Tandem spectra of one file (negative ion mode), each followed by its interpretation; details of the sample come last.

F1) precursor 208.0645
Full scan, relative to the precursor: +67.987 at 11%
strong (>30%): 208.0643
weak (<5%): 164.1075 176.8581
Best ion formula, uncertain: C7H14NO4S-. A better scan would help confirm this. Eluted at 15.8 min. CE 25.

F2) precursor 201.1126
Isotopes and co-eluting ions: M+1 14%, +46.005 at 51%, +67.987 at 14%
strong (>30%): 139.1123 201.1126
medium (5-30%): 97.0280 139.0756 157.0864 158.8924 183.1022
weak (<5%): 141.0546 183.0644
[M-H]- of C10H18O4; a weak lead is Sebacic acid, O=C(O)CCCCCCCCC(=O)O or something close to it. Estimated probability 0.68. Eluted at 15.8 min. CE 25.
Peaks: 139.0756 C8H11O2-; 139.1123 C9H15O-; 141.0546 C7H9O3-; 157.0864 C8H13O3-; 183.1022 C10H15O3-; 201.1126 precursor
Candidates for C10H18O4 [M-H]-, with the chance of each: Sebacic acid, O=C(O)CCCCCCCCC(=O)O (34%); something else (66%)

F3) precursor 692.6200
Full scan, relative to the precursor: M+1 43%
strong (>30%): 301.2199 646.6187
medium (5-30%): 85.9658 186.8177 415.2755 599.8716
Best ion formula, uncertain: C43H82NO5-. Eluted at 15.8 min. CE 25.

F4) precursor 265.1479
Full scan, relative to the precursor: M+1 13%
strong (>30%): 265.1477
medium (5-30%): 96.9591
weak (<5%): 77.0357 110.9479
Best ion formula, uncertain: C12H25O4S-. Estimated probability 0.51. Eluted at 15.8 min. CE 25.
Peaks: 96.9591 HO4S-; 265.1477 precursor
Candidates for C12H26O4S [M-H]-, with the chance of each: Dodecyl sulfate, CCCCCCCCCCCCOS(=O)(=O)O (30%); something else (70%)

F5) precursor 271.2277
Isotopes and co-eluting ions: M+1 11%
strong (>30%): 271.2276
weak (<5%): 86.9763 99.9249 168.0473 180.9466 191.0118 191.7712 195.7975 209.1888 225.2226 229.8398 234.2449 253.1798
Ion formula C16H31O3-; adduct and structure open. A better scan would help confirm this. Eluted at 15.8 min. CE 25.

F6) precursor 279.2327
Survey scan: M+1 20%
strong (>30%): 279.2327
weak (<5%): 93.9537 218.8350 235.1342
Best ion formula, uncertain: C18H31O2-. Possibly formed in the source. Eluted at 15.8 min. CE 25.

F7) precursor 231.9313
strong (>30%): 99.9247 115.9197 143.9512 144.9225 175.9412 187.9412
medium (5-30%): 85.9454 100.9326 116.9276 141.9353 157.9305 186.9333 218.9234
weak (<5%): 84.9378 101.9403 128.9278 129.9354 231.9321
Likely inorganic or metal-containing ion. Estimated probability 0.80. Eluted at 15.9 min. CE 25.

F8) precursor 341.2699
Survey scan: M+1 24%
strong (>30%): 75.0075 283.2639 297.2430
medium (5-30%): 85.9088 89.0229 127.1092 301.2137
Best ion formula, uncertain: C20H37O4-. Another ion of the same compound would help confirm this. Eluted at 15.9 min. CE 25.

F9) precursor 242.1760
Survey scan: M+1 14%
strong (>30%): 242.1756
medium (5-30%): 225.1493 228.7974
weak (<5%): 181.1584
Best ion formula, uncertain: C13H24NO3-. Estimated probability 0.81. Eluted at 15.9 min. CE 25.
Peaks: 225.1493 C13H21O3-; 242.1756 precursor

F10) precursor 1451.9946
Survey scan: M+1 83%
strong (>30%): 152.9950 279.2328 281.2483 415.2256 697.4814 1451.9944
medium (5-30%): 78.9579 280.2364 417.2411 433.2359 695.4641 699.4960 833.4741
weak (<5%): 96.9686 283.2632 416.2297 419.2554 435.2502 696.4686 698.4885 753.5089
Best ion formula, uncertain: C81H145O17P2-. Estimated probability 0.66. Eluted at 15.9 min. CE 25.
Peaks: 152.9950 C3H6O5P-; 279.2328 C18H31O2-; 281.2483 C18H33O2-; 283.2632 C18H35O2-; 415.2256 C21H36O6P-; 417.2411 C21H38O6P-; 433.2359 C21H38O7P-; 1451.9944 precursor

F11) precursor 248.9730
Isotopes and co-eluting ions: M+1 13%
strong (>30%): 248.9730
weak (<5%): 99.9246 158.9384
Likely inorganic or metal-containing ion. A better scan would help confirm this. Estimated probability 0.78. Eluted at 15.9 min. CE 25.

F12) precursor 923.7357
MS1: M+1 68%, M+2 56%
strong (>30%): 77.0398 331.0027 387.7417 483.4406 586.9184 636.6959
Ion formula C58H99O8-; adduct and structure open. Eluted at 15.9 min. CE 25.

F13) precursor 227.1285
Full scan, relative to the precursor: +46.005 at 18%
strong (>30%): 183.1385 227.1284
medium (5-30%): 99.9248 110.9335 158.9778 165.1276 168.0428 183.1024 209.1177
A weak lead: FA 12:2;O2, C12H20O4, [M-H]-. Estimated probability 0.51. Eluted at 15.9 min. CE 25.
Peaks: 165.1276 C11H17O-; 183.1024 C10H15O3-; 183.1385 C11H19O2-; 209.1177 C12H17O3-; 227.1284 precursor

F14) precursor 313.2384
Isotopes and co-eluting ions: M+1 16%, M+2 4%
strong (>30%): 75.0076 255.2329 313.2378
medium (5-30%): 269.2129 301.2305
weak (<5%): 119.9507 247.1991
Likely formula C18H34O4 ([M-H]-, ion C18H33O4-). Eluted at 15.9 min. CE 25.

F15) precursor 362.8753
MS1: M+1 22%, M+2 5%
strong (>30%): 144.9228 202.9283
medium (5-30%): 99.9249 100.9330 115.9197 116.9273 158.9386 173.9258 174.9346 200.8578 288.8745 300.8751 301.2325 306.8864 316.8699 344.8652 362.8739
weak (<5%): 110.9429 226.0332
Likely inorganic or metal-containing ion. Estimated probability 0.80. Eluted at 15.9 min. CE 25.

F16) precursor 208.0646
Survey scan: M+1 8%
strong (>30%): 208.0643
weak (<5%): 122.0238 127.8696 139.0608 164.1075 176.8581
Best ion formula, uncertain: C7H14NO4S-. A better scan would help confirm this. Eluted at 15.9 min. CE 25.

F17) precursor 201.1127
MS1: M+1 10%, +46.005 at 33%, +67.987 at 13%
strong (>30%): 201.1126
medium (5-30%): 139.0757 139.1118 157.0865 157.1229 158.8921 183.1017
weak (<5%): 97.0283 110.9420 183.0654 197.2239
[M-H]- of C10H18O4; a weak lead is Sebacic acid, O=C(O)CCCCCCCCC(=O)O or something close to it. Estimated probability 0.67. Eluted at 16.0 min. CE 25.
Peaks: 139.0757 C8H11O2-; 139.1118 C9H15O-; 157.0865 C8H13O3-; 157.1229 C9H17O2-; 183.1017 C10H15O3-; 201.1126 precursor
Candidates for C10H18O4 [M-H]-, with the chance of each: Sebacic acid, O=C(O)CCCCCCCCC(=O)O (33%); something else (67%)

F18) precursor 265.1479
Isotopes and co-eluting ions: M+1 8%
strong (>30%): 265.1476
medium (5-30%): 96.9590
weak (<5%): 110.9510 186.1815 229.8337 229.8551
Best ion formula, uncertain: C12H25O4S-. Eluted at 16.0 min. CE 25.

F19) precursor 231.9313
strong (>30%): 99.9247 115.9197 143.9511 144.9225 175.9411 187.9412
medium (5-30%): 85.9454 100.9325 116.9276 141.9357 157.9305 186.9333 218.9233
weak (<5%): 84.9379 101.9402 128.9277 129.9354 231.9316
Likely inorganic or metal-containing ion. Estimated probability 0.80. Eluted at 16.0 min. CE 25.

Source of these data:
Mass spectrometer: Thermo Q Exactive Plus Orbitrap
Study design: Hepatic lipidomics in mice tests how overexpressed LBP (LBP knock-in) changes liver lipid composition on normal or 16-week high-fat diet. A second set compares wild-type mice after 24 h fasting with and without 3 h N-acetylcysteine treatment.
This injection: method: negative mode, reversed phase C18; run type: pooled QC; material: Liver; chromatography: Reversed phase; ACQUITY UPLC CSH C18 (100 x 2.1mm,1.7um)
Project: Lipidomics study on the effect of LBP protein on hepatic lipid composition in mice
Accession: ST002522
